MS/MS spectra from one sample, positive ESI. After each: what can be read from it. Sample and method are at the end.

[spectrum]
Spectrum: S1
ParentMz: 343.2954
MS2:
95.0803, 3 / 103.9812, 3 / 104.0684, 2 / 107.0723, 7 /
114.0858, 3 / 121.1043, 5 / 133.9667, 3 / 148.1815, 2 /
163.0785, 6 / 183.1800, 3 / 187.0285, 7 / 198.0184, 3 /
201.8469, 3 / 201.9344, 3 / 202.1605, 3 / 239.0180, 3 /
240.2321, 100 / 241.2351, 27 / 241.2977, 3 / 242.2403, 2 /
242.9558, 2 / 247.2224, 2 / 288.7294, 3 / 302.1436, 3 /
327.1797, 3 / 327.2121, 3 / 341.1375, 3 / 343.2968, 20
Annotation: Composition C19H39N2O3+; not identified further. This scan alone may not settle the call. Eluted at 319 s.
Fragment ions: 240.2321 = C15H30NO+ (C4H9NO2 lost) | 343.2968 = precursor

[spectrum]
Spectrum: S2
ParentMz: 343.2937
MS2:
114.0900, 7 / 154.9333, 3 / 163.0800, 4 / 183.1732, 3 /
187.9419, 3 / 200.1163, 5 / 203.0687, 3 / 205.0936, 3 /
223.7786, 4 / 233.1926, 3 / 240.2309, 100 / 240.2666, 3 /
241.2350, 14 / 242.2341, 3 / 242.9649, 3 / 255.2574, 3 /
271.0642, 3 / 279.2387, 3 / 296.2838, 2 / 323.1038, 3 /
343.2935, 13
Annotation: Composition C19H39N2O3+; not identified further. This scan alone may not settle the call. Eluted at 321 s.
Fragment ions: 114.0900 = C6H12NO+ | 240.2309 = C15H30NO+ (C4H9NO2 lost) | 343.2935 = precursor

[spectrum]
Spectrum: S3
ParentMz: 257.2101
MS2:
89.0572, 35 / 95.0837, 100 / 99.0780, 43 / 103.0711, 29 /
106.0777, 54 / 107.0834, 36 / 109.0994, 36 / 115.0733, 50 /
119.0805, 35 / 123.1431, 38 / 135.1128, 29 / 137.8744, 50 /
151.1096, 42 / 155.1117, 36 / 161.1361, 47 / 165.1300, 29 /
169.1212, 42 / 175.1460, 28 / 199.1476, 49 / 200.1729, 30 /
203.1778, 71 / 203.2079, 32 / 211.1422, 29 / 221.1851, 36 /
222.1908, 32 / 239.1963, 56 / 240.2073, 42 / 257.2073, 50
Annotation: Tentative composition C15H29O3+. This scan alone may not settle the call. Some main peaks are unassigned, so the spectrum may be mixed. Eluted at 318 s.

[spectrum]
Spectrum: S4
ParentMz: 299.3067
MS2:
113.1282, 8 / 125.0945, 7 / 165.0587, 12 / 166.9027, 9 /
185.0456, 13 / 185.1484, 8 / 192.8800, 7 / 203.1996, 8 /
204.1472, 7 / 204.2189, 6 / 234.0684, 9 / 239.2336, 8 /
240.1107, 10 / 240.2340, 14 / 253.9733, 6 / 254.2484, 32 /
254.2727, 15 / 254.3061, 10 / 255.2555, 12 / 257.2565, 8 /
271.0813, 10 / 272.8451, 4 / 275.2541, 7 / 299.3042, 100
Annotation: Tentative composition C18H39N2O+. This scan alone may not settle the call. Eluted at 314 s.

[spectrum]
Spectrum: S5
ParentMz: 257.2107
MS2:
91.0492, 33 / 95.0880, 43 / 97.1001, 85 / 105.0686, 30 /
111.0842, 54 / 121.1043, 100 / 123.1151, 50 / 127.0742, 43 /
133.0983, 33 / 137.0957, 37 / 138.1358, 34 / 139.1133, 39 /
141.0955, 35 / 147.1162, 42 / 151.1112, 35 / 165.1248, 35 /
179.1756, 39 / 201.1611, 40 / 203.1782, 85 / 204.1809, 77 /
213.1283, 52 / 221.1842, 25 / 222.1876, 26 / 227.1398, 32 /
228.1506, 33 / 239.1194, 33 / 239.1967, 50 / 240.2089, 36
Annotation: Tentative composition C15H29O3+. Some main peaks are unassigned, so the spectrum may be mixed. Eluted at 319 s.

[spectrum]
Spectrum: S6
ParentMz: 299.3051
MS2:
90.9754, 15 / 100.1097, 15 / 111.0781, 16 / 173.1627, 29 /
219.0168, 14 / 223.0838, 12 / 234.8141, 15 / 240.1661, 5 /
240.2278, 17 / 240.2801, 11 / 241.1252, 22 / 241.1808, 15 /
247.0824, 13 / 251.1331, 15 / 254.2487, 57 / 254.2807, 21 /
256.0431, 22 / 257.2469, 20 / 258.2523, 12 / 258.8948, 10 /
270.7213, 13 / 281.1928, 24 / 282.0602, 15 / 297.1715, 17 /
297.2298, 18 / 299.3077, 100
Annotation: Tentative composition C18H39N2O+. This scan alone may not settle the call. Some main peaks are unassigned, so the spectrum may be mixed. Eluted at 315 s.

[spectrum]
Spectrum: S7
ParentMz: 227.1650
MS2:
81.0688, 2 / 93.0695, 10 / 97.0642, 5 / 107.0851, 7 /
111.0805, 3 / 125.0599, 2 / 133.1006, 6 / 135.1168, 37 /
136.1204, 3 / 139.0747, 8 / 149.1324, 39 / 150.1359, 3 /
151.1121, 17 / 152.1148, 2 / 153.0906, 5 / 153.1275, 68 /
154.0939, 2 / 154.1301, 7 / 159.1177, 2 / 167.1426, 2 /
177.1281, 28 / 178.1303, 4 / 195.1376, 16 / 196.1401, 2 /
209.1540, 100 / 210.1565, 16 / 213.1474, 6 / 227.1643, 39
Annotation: [M+H]+ of C13H22O3; a weak lead is Methyl dihydrojasmonate, CCCCCC1C(=O)CCC1CC(=O)OC or something close to it. Eluted at 322 s.
Fragment ions: 93.0695 = C7H9+ (C6H14O3 lost) | 97.0642 = C6H9O+ (C7H14O2 lost) | 107.0851 = C8H11+ (C5H12O3 lost) | 133.1006 = C10H13+ (C3H10O3 lost) | 135.1168 = C10H15+ (C3H8O3 lost) | 139.0747 = C8H11O2+ (C5H12O lost) | 149.1324 = C11H17+ (C2H6O3 lost) | 151.1121 = C10H15O+ (C3H8O2 lost) | 153.0906 = C9H13O2+ (C4H10O lost) | 153.1275 = C10H17O+ (C3H6O2 lost) | 177.1281 = C12H17O+ (CH6O2 lost) | 195.1376 = C12H19O2+ (CH4O lost) | 209.1540 = C13H21O2+ (H2O lost) | 213.1474 = C12H21O3+ (CH2 lost) | 227.1643 = precursor

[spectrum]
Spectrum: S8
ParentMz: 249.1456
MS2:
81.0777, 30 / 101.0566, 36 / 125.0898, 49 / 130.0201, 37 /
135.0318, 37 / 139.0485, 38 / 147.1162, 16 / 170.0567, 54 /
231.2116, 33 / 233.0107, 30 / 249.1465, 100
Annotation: Composition C13H22NaO3+; not identified further. This ion alone may not settle the call. Some main peaks are unassigned, so the spectrum may be mixed. Eluted at 319 s.

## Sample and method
Organism listed for the study: Homo sapiens
Instrument: maXis
Method: UPLC-Q-TOF maXis positive mode
Material: personal beauty product
Project: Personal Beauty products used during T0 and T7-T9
